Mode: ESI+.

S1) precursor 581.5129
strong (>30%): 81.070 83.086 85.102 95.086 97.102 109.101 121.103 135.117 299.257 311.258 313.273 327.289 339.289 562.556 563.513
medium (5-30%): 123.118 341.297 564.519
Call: Best ion formula, uncertain: C36H69O5+. RT = 9.0 min.
Peak assignments: 81.070 C6H9+; 83.086 C6H11+; 85.102 C6H13+; 95.086 C7H11+; 109.101 C8H13+; 299.257 C18H35O3+; 311.258 C19H35O3+; 313.273 C19H37O3+; 327.289 C20H39O3+; 339.289 C21H39O3+

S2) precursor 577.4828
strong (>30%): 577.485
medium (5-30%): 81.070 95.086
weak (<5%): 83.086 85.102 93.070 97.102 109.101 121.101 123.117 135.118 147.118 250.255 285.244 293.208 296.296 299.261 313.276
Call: Fragments with one fitting formula: 109.101 C8H13+, 97.102 C7H13+, 95.086 C7H11+, 93.070 C7H9+, 85.102 C6H13+, 83.086 C6H11+, 81.070 C6H9+. No confident formula. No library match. RT = 9.0 min

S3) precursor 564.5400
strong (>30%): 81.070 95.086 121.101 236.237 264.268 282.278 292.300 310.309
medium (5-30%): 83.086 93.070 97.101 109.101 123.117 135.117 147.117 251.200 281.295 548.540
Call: Fragments with one fitting formula: 147.117 C11H15+, 109.101 C8H13+, 97.101 C7H13+, 95.086 C7H11+, 93.070 C7H9+, 83.086 C6H11+, 81.070 C6H9+. No confident formula. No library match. RT = 9.0 min

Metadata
Organisms in the study include: Homo sapiens, Propionibacterium acnes
MS platform: Q Exactive
Preparation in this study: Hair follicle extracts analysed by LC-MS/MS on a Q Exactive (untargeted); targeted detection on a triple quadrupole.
Material: hair follicle extract
Project: hair follicles propimycin detection
Tags: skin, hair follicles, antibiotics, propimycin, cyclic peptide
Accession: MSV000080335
